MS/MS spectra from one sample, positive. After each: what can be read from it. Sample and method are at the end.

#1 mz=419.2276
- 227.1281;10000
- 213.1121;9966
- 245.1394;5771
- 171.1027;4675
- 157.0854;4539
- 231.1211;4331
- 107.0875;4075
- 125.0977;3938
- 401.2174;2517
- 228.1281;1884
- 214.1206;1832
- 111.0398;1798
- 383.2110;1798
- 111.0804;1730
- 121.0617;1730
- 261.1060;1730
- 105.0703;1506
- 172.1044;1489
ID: Mass differences fit H2O to 401.2174. Best ion formula, uncertain: C20H35O9+. Retention time: 253 s.

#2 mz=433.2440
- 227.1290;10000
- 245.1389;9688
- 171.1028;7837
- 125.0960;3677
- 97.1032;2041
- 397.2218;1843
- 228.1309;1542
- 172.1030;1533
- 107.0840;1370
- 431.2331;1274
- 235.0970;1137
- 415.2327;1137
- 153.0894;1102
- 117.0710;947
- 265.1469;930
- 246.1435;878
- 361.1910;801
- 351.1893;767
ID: Mass differences fit H2O to 415.2327, 2 H2O to 397.2218. Best ion formula, uncertain: C21H37O9+. Retention time: 261 s.

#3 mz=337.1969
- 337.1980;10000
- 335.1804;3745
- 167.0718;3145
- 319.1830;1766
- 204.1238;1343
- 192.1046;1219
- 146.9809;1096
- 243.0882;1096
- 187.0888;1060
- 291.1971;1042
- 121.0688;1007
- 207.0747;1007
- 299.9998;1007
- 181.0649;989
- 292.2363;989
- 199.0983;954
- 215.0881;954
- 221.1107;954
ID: No confident match or formula. Retention time: 243 s.

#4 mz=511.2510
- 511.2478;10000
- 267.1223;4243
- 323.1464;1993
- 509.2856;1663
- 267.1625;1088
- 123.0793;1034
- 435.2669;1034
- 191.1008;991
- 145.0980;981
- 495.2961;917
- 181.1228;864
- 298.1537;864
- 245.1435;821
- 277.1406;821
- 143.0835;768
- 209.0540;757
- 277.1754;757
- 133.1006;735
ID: By mass alone: 133.1006 C10H13+. Retention time: 264 s.

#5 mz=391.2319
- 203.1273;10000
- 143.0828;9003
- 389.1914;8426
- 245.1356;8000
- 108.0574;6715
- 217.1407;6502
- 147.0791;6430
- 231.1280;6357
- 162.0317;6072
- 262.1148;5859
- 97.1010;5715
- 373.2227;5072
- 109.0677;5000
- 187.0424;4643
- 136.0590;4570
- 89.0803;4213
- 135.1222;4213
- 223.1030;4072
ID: Mass differences fit H2O to 373.2227. Best ion formula, uncertain: C20H33F2O5+. A better scan would help confirm this. Retention time: 244 s.

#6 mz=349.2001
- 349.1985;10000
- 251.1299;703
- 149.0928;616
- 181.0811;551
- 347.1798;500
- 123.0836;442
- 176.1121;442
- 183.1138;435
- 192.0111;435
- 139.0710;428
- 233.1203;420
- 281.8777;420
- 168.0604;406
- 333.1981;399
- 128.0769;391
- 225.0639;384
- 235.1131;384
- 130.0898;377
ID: Best ion formula, uncertain: C20H29O5+. A better scan would help confirm this. Retention time: 248 s.

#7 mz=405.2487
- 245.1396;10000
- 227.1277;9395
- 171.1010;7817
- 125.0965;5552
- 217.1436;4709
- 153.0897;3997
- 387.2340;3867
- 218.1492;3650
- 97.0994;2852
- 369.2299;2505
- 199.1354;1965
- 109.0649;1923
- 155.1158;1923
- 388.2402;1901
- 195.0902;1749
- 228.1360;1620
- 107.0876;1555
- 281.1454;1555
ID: Best ion formula, uncertain: C20H37O8+. A better scan would help confirm this. Retention time: 256 s.

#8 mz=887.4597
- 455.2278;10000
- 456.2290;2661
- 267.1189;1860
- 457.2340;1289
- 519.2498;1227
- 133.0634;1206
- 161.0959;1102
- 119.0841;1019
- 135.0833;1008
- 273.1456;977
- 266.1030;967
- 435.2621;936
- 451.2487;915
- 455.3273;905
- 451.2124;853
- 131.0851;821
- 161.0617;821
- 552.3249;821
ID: Best ion formula, uncertain: C42H72NaO18+. Retention time: 262 s.

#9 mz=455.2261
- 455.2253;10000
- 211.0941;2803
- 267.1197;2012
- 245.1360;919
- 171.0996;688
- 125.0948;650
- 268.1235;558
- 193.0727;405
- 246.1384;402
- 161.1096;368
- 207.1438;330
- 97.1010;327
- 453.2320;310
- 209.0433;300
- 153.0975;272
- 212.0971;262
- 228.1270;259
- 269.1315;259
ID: Best ion formula, uncertain: C21H36NaO9+. A better scan would help confirm this. Confidence 0.80. Retention time: 261 s.

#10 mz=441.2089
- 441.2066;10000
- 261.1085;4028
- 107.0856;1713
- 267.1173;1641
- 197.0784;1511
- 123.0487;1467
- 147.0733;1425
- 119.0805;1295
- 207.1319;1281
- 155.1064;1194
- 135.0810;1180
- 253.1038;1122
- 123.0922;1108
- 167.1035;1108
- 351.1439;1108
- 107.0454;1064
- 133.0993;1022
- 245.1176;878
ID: Best ion formula, uncertain: C20H34NaO9+. This ion alone may not settle the call. Retention time: 251 s.

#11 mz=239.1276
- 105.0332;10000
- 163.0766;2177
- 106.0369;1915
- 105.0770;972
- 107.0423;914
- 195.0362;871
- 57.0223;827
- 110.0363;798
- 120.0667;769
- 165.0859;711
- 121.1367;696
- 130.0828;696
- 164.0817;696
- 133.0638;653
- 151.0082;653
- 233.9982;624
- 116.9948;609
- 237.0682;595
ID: Fragments: 133.0638 C9H9O+, 105.0332 C7H5O+. Ion C13H19O4+, likely [M+H]+ of C13H18O4; structure open. Class: Benzene and substituted derivatives. Confidence 0.83. Retention time: 251 s.

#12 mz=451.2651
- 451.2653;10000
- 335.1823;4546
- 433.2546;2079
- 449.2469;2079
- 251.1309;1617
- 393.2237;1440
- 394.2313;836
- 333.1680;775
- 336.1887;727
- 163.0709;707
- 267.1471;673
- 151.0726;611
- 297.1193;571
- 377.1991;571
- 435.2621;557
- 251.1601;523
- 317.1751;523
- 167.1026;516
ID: Mass differences fit H2O to 433.2546. Retention time: 244 s.

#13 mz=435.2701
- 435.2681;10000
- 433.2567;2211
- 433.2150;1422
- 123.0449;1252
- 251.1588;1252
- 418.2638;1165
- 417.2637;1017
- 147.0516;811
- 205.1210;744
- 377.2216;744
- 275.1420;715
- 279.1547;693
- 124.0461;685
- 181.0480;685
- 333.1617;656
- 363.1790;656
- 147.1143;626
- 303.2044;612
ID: By mass alone: 123.0449 C7H7O2+. Retention time: 243 s.

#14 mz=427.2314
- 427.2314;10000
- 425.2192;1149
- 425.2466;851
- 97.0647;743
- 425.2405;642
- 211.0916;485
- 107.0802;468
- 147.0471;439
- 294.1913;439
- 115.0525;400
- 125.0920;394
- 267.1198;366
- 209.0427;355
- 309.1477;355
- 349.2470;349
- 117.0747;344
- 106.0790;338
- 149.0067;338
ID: Best ion formula, uncertain: C20H36NaO8+. This ion alone may not settle the call. Retention time: 255 s.

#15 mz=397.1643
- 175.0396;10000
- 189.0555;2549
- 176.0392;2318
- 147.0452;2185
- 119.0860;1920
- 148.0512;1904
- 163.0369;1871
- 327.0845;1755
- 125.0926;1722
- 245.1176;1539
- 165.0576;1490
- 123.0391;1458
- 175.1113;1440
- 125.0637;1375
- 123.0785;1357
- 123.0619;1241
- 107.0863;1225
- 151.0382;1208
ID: Main product ions: 189.0555 C11H9O3+, 175.0396 C10H7O3+, 119.0860 C9H11+. Best ion formula, uncertain: C23H25O6+. Confidence 0.60. Retention time: 260 s.
Candidates for C23H24O6 [M+H]+, with the chance of each: CCOC(=O)C(Oc1ccc2oc(C)c(C(=O)OC(C)C)c2c1)c1ccccc1 20% | CCCCOc1ccc2c(=O)c(Oc3ccc4c(c3)OCCCO4)c(C)oc2c1 5% | not listed 75%

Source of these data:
Organism listed for the study: Homo sapiens
Mass spectrometer: maXis
Preparation in this study: Swabs of laptop surface extracted and analysed by LC-MS/MS on a Bruker maXis instrument.
Study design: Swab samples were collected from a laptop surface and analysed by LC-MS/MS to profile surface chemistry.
Material: laptop surface swab
Setting: laptop surface
Study: laptop v3
